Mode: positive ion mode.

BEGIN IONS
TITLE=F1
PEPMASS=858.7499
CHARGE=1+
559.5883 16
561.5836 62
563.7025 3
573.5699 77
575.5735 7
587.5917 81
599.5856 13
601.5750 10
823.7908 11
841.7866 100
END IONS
The ion is C54H100NO6+. This scan alone may not settle the call. RT = 68.6 min

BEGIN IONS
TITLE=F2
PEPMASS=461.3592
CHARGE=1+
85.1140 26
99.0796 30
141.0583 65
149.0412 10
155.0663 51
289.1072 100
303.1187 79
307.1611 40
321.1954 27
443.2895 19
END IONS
The ion is C29H49O4+. This scan alone may not settle the call. Much of the strong signal is not assigned to this ion. RT = 68.5 min

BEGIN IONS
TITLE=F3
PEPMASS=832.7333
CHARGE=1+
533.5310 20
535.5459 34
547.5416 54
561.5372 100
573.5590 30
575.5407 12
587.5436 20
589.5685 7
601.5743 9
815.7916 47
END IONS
Ion formula probably C52H98NO6+. RT = 68.5 min

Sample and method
Organism or sample type: Mus musculus
MS platform: LTQ Orbitrap Velos
Treatment: mock infection (PBS)
Time: 2 days
Method: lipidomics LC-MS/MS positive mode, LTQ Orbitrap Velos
Material: lung
Data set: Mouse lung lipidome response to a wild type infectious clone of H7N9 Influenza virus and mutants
